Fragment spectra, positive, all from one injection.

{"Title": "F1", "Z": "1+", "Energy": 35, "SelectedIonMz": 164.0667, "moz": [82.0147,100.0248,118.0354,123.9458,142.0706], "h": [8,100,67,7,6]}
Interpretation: Likely magnesium adduct ion: MgC6H10N3O+. Elutes at 1238 s.

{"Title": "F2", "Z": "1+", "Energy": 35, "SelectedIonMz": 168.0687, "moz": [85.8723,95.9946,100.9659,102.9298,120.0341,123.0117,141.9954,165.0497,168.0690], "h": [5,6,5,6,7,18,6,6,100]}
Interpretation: Tentative composition C5H14NO3S+. May be an in-source fragment. Elutes at 1235 s.

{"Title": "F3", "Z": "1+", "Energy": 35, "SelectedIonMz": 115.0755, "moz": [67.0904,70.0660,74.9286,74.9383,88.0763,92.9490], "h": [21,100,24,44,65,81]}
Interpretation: Fragments with one fitting formula: 70.0660 C4H8N+. The spectrum may be mixed. Elutes at 1228 s.

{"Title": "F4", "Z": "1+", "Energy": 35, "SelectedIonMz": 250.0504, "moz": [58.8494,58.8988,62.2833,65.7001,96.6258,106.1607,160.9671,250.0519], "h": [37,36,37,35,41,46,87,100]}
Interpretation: Composition C7H17KNO4S+; not identified further. This ion alone may not settle the call. Much of the strong signal is not assigned to this ion. Elutes at 1265 s.

{"Title": "F5", "Z": "1+", "Energy": 35, "SelectedIonMz": 104.0709, "moz": [58.0660,71.0266,86.0606,97.0082,104.0713], "h": [100,28,64,29,48], "assignment": ["C3H8N+ loss of CH2O2","","C4H8NO+ loss of H2O","","C4H10NO2+ (precursor)"]}
Interpretation: Ion C4H10NO2+, likely [M+H]+ of C4H9NO2; structure open. Elutes at 1232 s.

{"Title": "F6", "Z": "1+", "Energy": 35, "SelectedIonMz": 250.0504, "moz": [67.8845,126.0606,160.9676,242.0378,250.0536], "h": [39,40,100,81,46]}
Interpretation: Composition C7H17KNO4S+; not identified further. This ion alone may not settle the call. Much of the strong signal is not assigned to this ion. Elutes at 1218 s.

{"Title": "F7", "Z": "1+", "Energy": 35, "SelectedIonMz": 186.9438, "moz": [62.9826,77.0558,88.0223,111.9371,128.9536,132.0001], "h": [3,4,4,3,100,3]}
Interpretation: Reads as inorganic or metal-containing ion. Elutes at 1269 s.

{"Title": "F8", "Z": "1+", "Energy": 35, "SelectedIonMz": 95.0607, "moz": [54.0345,62.0449,67.0550,68.0502,95.0609], "h": [2,1,5,14,100], "assignment": ["C3H4N+ loss of C2H3N","","","C4H6N+ loss of HCN","C5H7N2+ (precursor)"]}
Interpretation: Ion C5H7N2+, likely [M+H]+ of C5H6N2; structure open. Elutes at 1262 s.
Ranked candidates for C5H6N2 [M+H]+: 2-methylpyrazine, Cc1cnccn1: 9% | 1-Vinylimidazole, C=Cn1ccnc1: 7% | other: 84%

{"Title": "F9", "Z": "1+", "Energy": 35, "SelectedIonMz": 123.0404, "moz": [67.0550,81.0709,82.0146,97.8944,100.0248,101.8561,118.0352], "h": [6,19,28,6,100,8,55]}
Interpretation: Likely magnesium adduct ion: MgC4H7N2O+. Elutes at 1279 s.

{"Title": "F10", "Z": "1+", "Energy": 35, "SelectedIonMz": 175.1188, "moz": [50.9768,60.0565,70.0659,88.0220,88.0898,111.1461,116.0710,130.0324,175.1200], "h": [33,62,100,56,40,39,86,65,46], "assignment": ["","","C4H8N+","","","","C5H10NO2+ from *CCCC(N)C(=O)O","","C6H15N4O2+ (precursor)"]}
Interpretation: [M+H]+ of C6H14N4O2, probably Arginine, NC(N)=NCCCC(N)C(=O)O. The spectrum may be mixed. Elutes at 1265 s.
Ranked candidates for C6H14N4O2 [M+H]+: Arginine, NC(N)=NCCCC(N)C(=O)O: 84% | other: 16%

{"Title": "F11", "Z": "1+", "Energy": 35, "SelectedIonMz": 168.0687, "moz": [70.9677,96.0376,123.0113,168.0689], "h": [5,5,14,100], "assignment": ["","","C3H7O3S+ loss of C2H7N","C5H14NO3S+ (precursor)"]}
Interpretation: Tentative composition C5H14NO3S+. May be an in-source fragment. Elutes at 1273 s.

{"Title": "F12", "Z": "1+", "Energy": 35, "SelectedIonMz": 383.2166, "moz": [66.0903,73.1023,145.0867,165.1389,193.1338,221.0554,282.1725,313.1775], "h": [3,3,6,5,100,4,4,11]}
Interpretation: Candidate ion formulas, none certain: C19H31N2O6+ (score 0.57, explains 85%). The first would be C19H30N2O6 as [M+H]+. Under C19H31N2O6+: main product ions: 313.1775 C15H25N2O5+, 193.1338 C11H17N2O+, 165.1389 C10H17N2+, 145.0867 C7H13O3+. Elutes at 1225 s.

{"Title": "F13", "Z": "1+", "Energy": 35, "SelectedIonMz": 234.0766, "moz": [112.0736,144.9930,234.0766], "h": [16,100,28], "assignment": ["C4H11NNaO+","C3H6NaO3S+ loss of C4H11NO","C7H17NNaO4S+ (precursor)"]}
Interpretation: Ion C7H17NNaO4S+, likely [M+Na]+ of C7H17NO4S; structure open. Class: Organic sulfonic acids and derivatives. Elutes at 1265 s.
Ranked candidates for C7H17NO4S [M+Na]+: C[N+](C)(CCO)CCCS(=O)(=O)[O-]: 33% | other: 67%

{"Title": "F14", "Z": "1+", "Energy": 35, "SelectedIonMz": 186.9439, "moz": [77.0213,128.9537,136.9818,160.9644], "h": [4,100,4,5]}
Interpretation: Reads as inorganic or metal-containing ion. Elutes at 1221 s.

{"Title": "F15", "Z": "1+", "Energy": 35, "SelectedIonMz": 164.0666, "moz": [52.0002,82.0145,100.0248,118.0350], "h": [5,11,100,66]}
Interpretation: Likely magnesium adduct ion: MgC6H10N3O+. Elutes at 1262 s.

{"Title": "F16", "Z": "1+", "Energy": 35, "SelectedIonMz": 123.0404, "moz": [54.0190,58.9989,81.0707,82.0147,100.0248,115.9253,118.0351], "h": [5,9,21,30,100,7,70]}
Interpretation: Likely magnesium adduct ion: MgC4H7N2O+. Elutes at 1231 s.

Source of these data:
Sample origin: Homo sapiens
Mass spectrometer: Thermo Q Exactive Orbitrap
Sample: time: day 3; treatment: IL-2 and IL-15 stimulation; material: primary NK cells from blood
Study: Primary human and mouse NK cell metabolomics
